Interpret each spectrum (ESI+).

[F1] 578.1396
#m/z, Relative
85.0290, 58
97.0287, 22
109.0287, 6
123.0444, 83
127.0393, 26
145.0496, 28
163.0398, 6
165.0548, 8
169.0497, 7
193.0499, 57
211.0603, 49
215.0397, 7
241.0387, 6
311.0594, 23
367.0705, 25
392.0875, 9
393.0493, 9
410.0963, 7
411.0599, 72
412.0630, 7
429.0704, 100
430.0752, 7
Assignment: Fragments with one fitting formula: 127.0393 C6H7O3+, 123.0444 C7H7O2+, 109.0287 C6H5O2+, 97.0287 C5H5O2+, 85.0290 C4H5O2+. Formula: undetermined. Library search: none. Retention time: 179 s.

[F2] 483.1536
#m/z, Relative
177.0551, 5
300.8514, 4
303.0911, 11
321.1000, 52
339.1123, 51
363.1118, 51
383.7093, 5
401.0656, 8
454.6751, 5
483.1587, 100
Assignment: Precursor loses C6H10O5 to 321.1000, C6H12O6 to 303.0911. Formula: undetermined. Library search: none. Retention time: 206 s.

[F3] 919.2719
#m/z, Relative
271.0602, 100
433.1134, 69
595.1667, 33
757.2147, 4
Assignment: Ion C39H51O25+, likely [M+H]+ of C39H50O25; structure open. Retention time: 212 s.
Fragment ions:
- 271.0602 C15H11O5+
- 433.1134 C21H21O10+
- 595.1667 C27H31O15+

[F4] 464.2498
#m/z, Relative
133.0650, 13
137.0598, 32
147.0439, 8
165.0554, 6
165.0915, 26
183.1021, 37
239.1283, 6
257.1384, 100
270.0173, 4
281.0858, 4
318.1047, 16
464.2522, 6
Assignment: Ion C21H38NO10+, likely [M+NH4]+ of C21H34O10; structure open. Retention time: 214 s.
Fragment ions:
- 133.0650 C9H9O+
- 137.0598 C8H9O2+
- 147.0439 C9H7O2+
- 165.0554 C9H9O3+
- 165.0915 C10H13O2+
- 183.1021 C10H15O3+
- 239.1283 C13H19O4+
- 257.1384 C13H21O5+
- 281.0858 C10H17O9+
- 464.2522 C21H38NO10+ (precursor)

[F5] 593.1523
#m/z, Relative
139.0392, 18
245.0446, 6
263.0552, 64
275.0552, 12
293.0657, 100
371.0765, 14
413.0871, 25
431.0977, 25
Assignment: Ion formula probably C27H29O15+. Retention time: 215 s.
Fragment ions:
- 139.0392 C7H7O3+
- 245.0446 C13H9O5+
- 263.0552 C13H11O6+
- 275.0552 C14H11O6+
- 293.0657 C14H13O7+
- 371.0765 C19H15O8+
- 413.0871 C21H17O9+
- 431.0977 C21H19O10+

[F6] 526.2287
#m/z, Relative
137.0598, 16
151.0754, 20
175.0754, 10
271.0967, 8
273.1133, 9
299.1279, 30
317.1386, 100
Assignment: [M+NH4]+ of C25H32O11; a weak lead is 4,7'-Epoxy-3'-methoxy-4',5,9,9'-lignanetetrol 9'-glucoside, COc1cc(C2Oc3c(O)cc(CCCO)cc3C2COC2OC(CO)C(O)C(O)C2O)ccc1O or something close to it. Class: 2-arylbenzofuran flavonoids. Retention time: 232 s.
Fragment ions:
- 137.0598 C8H9O2+
- 151.0754 C9H11O2+
- 175.0754 C11H11O2+
- 271.0967 C16H15O4+
- 273.1133 C16H17O4+
- 299.1279 C18H19O4+
- 317.1386 C18H21O5+
Structure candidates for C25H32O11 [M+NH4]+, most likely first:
- 4,7'-Epoxy-3'-methoxy-4',5,9,9'-lignanetetrol 9'-glucoside, COc1cc(C2Oc3c(O)cc(CCCO)cc3C2COC2OC(CO)C(O)C(O)C2O)ccc1O (28%)
- Massonianoside D, COc1cc(C2Oc3c(O)cc(CCCO)cc3C2CO)ccc1OC1OC(CO)C(O)C(O)C1O (4%)
- something else (68%)

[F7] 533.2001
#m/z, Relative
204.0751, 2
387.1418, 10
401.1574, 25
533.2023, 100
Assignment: [M+Na]+ of C25H34O11; a weak lead is COc1cc(CCCO)ccc1OC(CO)C(O)c1ccc(OC2OCC(O)C(O)C2O)c(OC)c1 or something close to it. Class: Lignan glycosides. Retention time: 249 s.
Fragment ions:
- 387.1418 C19H24NaO7+
- 401.1574 C20H26NaO7+
- 533.2023 C25H34NaO11+ (precursor)
Structure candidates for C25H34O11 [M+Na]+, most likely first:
- COc1cc(CCCO)ccc1OC(CO)C(O)c1ccc(OC2OCC(O)C(O)C2O)c(OC)c1 (37%)
- something else (63%)

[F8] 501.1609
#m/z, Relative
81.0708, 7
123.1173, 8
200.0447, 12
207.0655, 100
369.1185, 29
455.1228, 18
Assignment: Ion formula probably C22H29O13+. Retention time: 253 s.
Fragment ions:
- 81.0708 C6H9+
- 123.1173 C9H15+
- 207.0655 C11H11O4+
- 369.1185 C17H21O9+

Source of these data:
Source: Juniperus horizontalis
Acquired on: Orbitrap Fusion
Setting: botanical garden, adult live plants
Material: leaf
Title: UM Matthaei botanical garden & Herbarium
